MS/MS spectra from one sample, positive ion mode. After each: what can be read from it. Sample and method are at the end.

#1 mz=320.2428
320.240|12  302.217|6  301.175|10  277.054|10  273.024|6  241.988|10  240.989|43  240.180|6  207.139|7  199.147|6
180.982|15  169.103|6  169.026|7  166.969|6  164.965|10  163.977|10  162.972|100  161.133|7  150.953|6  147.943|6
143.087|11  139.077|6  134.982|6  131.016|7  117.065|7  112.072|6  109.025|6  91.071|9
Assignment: Best ion formula, uncertain: C16H34NO5+. This spectrum alone may not be enough to confirm it. Much of the strong signal is not assigned to this ion. RT 201 s.

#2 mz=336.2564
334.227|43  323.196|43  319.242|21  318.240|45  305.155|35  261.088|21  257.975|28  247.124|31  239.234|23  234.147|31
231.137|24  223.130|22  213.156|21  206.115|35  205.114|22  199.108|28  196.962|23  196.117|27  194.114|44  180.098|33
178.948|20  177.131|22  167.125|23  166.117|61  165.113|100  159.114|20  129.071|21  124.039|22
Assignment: Best ion formula, uncertain: C20H34NO3+. This scan alone may not settle the call. Much of the strong signal is not assigned to this ion. RT 306 s.

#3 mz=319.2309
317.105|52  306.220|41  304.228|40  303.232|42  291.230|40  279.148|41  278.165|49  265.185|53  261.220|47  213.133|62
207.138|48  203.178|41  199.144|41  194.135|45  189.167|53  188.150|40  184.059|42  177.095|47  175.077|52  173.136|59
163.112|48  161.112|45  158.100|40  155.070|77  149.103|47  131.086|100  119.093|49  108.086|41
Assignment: Best ion formula, uncertain: C20H31O3+. This scan alone may not settle the call. RT 382 s.

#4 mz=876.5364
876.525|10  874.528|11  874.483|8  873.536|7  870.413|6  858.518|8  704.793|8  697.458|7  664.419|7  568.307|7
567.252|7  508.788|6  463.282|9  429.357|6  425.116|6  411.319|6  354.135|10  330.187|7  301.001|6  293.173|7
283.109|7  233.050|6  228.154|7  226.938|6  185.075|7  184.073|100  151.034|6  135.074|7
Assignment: Best ion formula, uncertain: C48H79NO11P+. RT 396 s.
Assigned peaks: 858.518: C48H77NO10P+ (H2O lost); 429.357: C25H49O5+; 330.187: C23H24NO+; 293.173: C17H25O4+; 184.073: C5H15NO4P+

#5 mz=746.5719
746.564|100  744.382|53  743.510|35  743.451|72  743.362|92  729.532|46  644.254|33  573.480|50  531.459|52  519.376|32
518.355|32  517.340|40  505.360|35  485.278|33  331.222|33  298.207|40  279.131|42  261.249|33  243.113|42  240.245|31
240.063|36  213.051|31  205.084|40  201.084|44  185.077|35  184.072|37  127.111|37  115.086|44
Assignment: Best ion formula, uncertain: C41H81NO8P+. RT 402 s.

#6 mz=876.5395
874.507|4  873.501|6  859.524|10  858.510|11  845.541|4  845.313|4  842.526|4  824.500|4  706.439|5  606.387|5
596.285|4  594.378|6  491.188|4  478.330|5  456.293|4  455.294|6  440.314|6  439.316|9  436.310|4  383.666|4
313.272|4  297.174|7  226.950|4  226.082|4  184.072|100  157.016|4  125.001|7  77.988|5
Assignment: Best ion formula, uncertain: C48H79NO11P+. RT 427 s.
Assigned peaks: 824.500: C44H75NO11P+ (C4H4 lost); 706.439: C39H65NO8P+; 313.272: C19H37O3+; 184.072: C5H15NO4P+; 125.001: C2H6O4P+
Structure candidates for C48H78NO11P [M+H]+, most likely first: 0.05 CCC=CCC=CCC=CCC=CCC=CCCCC(=O)OC(COC(=O)CCCC=CCC1C(=O)CC(O)C1C=CC(O)CCCCC)COP(=O)([O-])OCC[N+](C)(C)C; 0.05 CCC=CCC=CCC=CCC=CCC=CCCCC(=O)OC(COC(=O)CCCC=CCC1C(O)CC(=O)C1C=CC(O)CCCCC)COP(=O)([O-])OCC[N+](C)(C)C; 0.05 CCC=CCC=CCC=CCC=CCC=CCCCC(=O)OCC(COP(=O)([O-])OCC[N+](C)(C)C)OC(=O)CCCC=CCC1C(O)CC(=O)C1C=CC(O)CCCCC; 0.03 CCC=CCC=CCC=CCC=CCC=CCC=CCCC(=O)OC(COC(=O)CC=CCC1C(O)CC(O)C1C=CC(O)CCCCC)COP(=O)([O-])OCC[N+](C)(C)C; 0.82 something else

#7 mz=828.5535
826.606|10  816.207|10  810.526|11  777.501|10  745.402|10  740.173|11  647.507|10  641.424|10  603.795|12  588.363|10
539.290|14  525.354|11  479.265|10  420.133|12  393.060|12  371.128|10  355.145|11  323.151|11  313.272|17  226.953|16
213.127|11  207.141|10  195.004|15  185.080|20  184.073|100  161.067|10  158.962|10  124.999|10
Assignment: C48H79NO8P+; most likely C48H80NO9P as [M+H-H2O]+. No structure assigned. Class: Glycerophospholipids. RT 483 s.
Assigned peaks: 641.424: C35H62O8P+; 588.363: C30H55NO8P+; 539.290: C32H44O5P+; 313.272: C19H37O3+; 213.127: C15H17O+; 195.004: C5H8O6P+; 185.080: C9H13O4+; 184.073: C5H15NO4P+; 124.999: C2H6O4P+

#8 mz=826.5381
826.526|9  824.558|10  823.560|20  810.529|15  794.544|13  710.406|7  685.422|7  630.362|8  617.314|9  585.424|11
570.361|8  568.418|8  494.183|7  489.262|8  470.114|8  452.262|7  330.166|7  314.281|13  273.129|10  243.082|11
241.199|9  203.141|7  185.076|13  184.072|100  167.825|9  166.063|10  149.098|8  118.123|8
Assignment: Best ion formula, uncertain: C48H77NO8P+. RT 498 s.
Assigned peaks: 685.422: C40H62O7P+; 630.362: C35H53NO7P+; 570.361: C30H53NO7P+; 273.129: C20H17O+; 243.082: C18H11O+; 203.141: C14H19O+; 184.072: C5H15NO4P+; 118.123: C6H16NO+

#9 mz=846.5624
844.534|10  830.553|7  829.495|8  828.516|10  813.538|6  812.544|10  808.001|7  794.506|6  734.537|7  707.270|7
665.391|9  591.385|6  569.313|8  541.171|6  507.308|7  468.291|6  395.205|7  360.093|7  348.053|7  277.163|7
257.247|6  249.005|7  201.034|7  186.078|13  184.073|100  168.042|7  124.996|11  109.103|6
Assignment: Tentatively the lipid PC 40:8;O (C48H80NO9P, [M+H]+). RT 517 s.
Assigned peaks: 794.506: C47H73NO7P+ (CH8O2 lost); 277.163: C13H25O6+; 257.247: C16H33O2+; 184.073: C5H15NO4P+; 168.042: C4H11NO4P+; 109.103: C8H13+

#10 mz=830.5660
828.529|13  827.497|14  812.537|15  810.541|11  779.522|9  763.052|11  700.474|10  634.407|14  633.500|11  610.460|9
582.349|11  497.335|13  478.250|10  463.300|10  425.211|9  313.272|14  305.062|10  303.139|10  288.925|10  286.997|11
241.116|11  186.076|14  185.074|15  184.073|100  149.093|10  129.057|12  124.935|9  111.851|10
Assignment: Tentatively the lipid PC 40:7;O (C48H82NO9P, [M+H-H2O]+). RT 518 s.
Assigned peaks: 582.349: C31H53NO7P+; 313.272: C19H37O3+; 184.073: C5H15NO4P+

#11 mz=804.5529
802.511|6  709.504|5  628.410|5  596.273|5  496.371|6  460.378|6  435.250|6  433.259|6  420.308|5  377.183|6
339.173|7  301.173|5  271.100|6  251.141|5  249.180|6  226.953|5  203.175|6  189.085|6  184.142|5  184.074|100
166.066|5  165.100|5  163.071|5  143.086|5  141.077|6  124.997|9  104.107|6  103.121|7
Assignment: C46H79NO8P+; most likely C46H78NO8P as [M+H]+. No structure assigned. Class: Glycerophospholipids. RT 541 s.
Assigned peaks: 628.410: C37H59NO5P+; 460.378: C29H50NO3+; 166.066: C12H8N+; 143.086: C11H11+; 104.107: C5H14NO+

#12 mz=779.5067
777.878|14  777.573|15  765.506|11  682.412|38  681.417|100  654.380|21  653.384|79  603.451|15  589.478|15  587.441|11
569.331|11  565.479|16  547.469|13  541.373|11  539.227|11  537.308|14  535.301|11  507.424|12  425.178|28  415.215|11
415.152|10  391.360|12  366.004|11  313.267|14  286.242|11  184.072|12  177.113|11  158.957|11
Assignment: Best ion formula, uncertain: C42H77KO8P+. Another ion of the same compound would help confirm this. RT 618 s.
Assigned peaks: 681.417: C36H67KO7P+ (C6H10O lost); 569.331: C29H55KO6P+; 537.308: C28H51KO5P+; 391.360: C26H47O2+

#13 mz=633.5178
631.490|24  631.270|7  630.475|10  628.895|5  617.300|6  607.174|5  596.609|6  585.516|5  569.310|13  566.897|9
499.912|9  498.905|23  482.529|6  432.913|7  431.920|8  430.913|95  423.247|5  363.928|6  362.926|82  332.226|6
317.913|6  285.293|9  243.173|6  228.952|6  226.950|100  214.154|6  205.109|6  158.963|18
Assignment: Likely inorganic or metal-containing ion. RT 735 s.

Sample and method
Organism or sample type: Cyanobacteria
MS platform: maXis
Preparation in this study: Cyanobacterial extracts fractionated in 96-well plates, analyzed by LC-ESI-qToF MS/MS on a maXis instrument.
Method: LC-ESI-qToF MS/MS, maXis
Data set: Cyanobacteria
